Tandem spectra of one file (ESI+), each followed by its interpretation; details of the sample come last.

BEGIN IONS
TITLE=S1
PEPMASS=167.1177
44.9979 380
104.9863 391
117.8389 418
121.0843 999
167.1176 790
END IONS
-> Ion formula C9H15N2O+; adduct and structure open. May be an in-source fragment. Much of the strong signal is not assigned to this ion. The spectrum may be mixed. RT = 1117 s Collision energy 50.

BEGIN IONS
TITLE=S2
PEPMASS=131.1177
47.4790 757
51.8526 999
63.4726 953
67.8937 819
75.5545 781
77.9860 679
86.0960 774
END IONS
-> Likely formula C6H14N2O ([M+H]+, ion C6H15N2O+). Much of the strong signal is not assigned to this ion. RT = 1138 s Collision energy 50.

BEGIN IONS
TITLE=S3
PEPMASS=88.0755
42.0338 289 C2H4N+ loss of C2H6O
69.7665 243
88.0756 999 C4H10NO+ (precursor)
END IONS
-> Ion formula C4H10NO+; adduct and structure open. This ion alone may not settle the call. RT = 1116 s Collision energy 50.

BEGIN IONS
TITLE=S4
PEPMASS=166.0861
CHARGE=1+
40.3767 29
41.4540 28
41.8381 28
42.5340 28
52.7942 31
60.7852 29
68.1266 29
93.6256 31
103.0541 154 C8H7+ loss of CH5NO2
120.0806 999 C8H10N+ phenylalanine immonium
160.6686 26
166.0851 30 C9H12NO2+ (precursor)
END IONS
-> Likely Phenylalanine, NC(Cc1ccccc1)C(=O)O (C9H11NO2, [M+H]+). Likely class: Carboxylic acids and derivatives. This scan alone may not settle the call. RT = 1127 s Collision energy 50.
Candidates for C9H11NO2 [M+H]+, with the chance of each: 0.89 Phenylalanine, NC(Cc1ccccc1)C(=O)O; 0.11 not listed

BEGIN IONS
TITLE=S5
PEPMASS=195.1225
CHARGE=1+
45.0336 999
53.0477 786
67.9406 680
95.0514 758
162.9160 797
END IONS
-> Best ion formula, uncertain: C8H19O5+. Much of the strong signal is not assigned to this ion. The spectrum may be mixed. RT = 1088 s Collision energy 50.

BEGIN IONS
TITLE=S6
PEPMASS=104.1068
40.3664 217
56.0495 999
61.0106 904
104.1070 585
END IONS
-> Ion formula C5H14NO+; adduct and structure open. The spectrum may be mixed. RT = 1108 s Collision energy 50.

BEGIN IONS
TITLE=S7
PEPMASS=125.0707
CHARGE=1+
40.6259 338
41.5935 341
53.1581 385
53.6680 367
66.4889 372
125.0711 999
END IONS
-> Best ion formula, uncertain: C6H9N2O+. This ion alone may not settle the call. Much of the strong signal is not assigned to this ion. RT = 1129 s Collision energy 50.

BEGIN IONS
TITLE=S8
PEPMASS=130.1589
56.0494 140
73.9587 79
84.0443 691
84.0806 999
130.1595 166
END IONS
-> Best ion formula, uncertain: C8H20N+. This spectrum alone may not be enough to confirm it. Much of the strong signal is not assigned to this ion. The spectrum may be mixed. RT = 1096 s Collision energy 50.

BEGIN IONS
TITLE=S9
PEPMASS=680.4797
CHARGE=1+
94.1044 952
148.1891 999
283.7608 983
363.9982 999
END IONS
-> Ion formula C42H67NO4P+; adduct and structure open. This ion alone may not settle the call. Much of the strong signal is not assigned to this ion. RT = 1102 s Collision energy 50.

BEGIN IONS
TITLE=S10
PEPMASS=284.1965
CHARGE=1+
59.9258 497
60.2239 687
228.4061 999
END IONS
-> Best ion formula, uncertain: C14H26N3O3+. This ion alone may not settle the call. Much of the strong signal is not assigned to this ion. RT = 1117 s Collision energy 50.

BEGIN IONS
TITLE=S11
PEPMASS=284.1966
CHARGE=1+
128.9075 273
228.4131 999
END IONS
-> Best ion formula, uncertain: C14H26N3O3+. This ion alone may not settle the call. Much of the strong signal is not assigned to this ion. RT = 1139 s Collision energy 50.

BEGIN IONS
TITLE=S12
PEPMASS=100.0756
45.0375 86
56.0496 200 C3H6N+ loss of C2H4O
69.4365 112
100.0757 999 C5H10NO+ (precursor)
END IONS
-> Likely formula C5H9NO ([M+H]+, ion C5H10NO+). This scan alone may not settle the call. RT = 1097 s Collision energy 50.

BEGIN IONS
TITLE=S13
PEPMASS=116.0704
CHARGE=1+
70.0651 999 C4H8N+ loss of CH2O2
116.0706 208 C5H10NO2+ (precursor)
END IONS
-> Ion formula C5H10NO2+; adduct and structure open. This ion alone may not settle the call. RT = 1095 s Collision energy 50.

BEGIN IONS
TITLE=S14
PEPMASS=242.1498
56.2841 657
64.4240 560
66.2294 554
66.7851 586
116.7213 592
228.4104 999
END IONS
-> Best ion formula, uncertain: C11H20N3O3+. This ion alone may not settle the call. Much of the strong signal is not assigned to this ion. The spectrum may be mixed. RT = 1111 s Collision energy 50.

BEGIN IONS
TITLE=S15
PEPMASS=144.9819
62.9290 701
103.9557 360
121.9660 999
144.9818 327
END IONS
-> Reads as inorganic or metal-containing ion. This scan alone may not settle the call. RT = 1135 s Collision energy 50.

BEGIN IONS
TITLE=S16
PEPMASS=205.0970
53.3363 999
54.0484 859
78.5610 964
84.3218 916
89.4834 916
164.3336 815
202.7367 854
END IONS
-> Best ion formula, uncertain: C11H13N2O2+. This scan alone may not settle the call. Much of the strong signal is not assigned to this ion. RT = 1100 s Collision energy 50.

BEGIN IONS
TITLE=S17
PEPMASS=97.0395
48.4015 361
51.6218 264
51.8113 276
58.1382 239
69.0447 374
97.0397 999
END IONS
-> Ion formula C4H5N2O+; adduct and structure open. This scan alone may not settle the call. RT = 1093 s Collision energy 50.

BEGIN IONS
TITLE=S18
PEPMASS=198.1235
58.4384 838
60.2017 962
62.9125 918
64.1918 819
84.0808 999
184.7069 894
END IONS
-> Ion formula C9H16N3O2+; adduct and structure open. This scan alone may not settle the call. Much of the strong signal is not assigned to this ion. RT = 1131 s Collision energy 50.

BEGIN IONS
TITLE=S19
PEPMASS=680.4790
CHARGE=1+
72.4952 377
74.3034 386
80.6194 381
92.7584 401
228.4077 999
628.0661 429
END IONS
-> Ion formula C42H67NO4P+; adduct and structure open. This ion alone may not settle the call. Much of the strong signal is not assigned to this ion. RT = 1128 s Collision energy 50.

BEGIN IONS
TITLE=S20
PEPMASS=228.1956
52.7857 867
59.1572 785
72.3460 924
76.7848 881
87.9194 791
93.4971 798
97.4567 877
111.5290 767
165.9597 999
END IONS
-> Best ion formula, uncertain: C13H26NO2+. This scan alone may not settle the call. Much of the strong signal is not assigned to this ion. The spectrum may be mixed. RT = 1087 s Collision energy 50.

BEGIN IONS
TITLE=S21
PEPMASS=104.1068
56.0495 735 C3H6N+ loss of C2H8O
58.0650 251 C3H8N+ loss of C2H6O
60.0807 330 C3H10N+ loss of C2H4O
61.0107 829
104.1073 999 C5H14NO+ (precursor)
END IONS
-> Ion formula C5H14NO+; adduct and structure open. The spectrum may be mixed. RT = 1132 s Collision energy 50.

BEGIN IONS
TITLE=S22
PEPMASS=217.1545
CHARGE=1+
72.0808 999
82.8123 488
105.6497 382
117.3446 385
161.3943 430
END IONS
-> Ion formula C10H21N2O3+; adduct and structure open. This scan alone may not settle the call. Much of the strong signal is not assigned to this ion. RT = 1092 s Collision energy 50.

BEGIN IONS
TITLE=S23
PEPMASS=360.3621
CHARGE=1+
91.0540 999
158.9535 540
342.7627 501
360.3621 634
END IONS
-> Best ion formula, uncertain: C25H46N+. RT = 1128 s Collision energy 50.

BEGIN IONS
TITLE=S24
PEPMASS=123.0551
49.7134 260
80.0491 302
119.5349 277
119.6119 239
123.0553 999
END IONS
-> Best ion formula, uncertain: C6H7N2O+. This scan alone may not settle the call. The spectrum may be mixed. RT = 1130 s Collision energy 50.

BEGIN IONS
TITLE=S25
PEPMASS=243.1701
54.9682 565
74.9933 419
84.0808 810 C5H10N+
98.0968 999 C6H12N+
188.1477 417
END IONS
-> Best ion formula, uncertain: C12H23N2O3+. The spectrum may be mixed. RT = 1128 s Collision energy 50.

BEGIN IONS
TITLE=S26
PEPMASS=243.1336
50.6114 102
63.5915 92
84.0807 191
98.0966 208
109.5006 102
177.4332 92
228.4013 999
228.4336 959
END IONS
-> Ion formula C11H19N2O4+; adduct and structure open. Much of the strong signal is not assigned to this ion. RT = 1141 s Collision energy 50.

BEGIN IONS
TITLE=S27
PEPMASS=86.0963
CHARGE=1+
41.0384 115 C3H5+ loss of C2H7N
43.0541 95 C3H7+ loss of C2H5N
44.0494 337 C2H6N+ loss of C3H6
69.0698 192 C5H9+ loss of NH3
86.0963 999 C5H12N+ (precursor)
END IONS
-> Likely formula C5H11N ([M+H]+, ion C5H12N+). RT = 1092 s Collision energy 50.
Candidates for C5H11N [M+H]+, with the chance of each: 0.14 pentan-2-imine, CCCC(C)=N; 0.03 2-methylbutan-1-imine, CCC(C)C=N; 0.83 not listed

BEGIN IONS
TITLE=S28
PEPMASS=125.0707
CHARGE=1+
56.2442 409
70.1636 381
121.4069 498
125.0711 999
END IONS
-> Best ion formula, uncertain: C6H9N2O+. This ion alone may not settle the call. Much of the strong signal is not assigned to this ion. RT = 1089 s Collision energy 50.

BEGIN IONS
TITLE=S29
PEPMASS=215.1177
50.1129 55
70.0650 999 C4H8N+
87.7591 54
92.4703 53
106.7593 58
129.4915 55
144.3035 56
187.1228 109 C12H15N2+ loss of CO
END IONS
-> Ion formula C13H15N2O+; adduct and structure open. The spectrum may be mixed. RT = 1090 s Collision energy 50.

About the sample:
Mass spectrometer: Thermo Orbitrap Exploris 240
Run type: blank
This injection: material: Bacterial cells
Project: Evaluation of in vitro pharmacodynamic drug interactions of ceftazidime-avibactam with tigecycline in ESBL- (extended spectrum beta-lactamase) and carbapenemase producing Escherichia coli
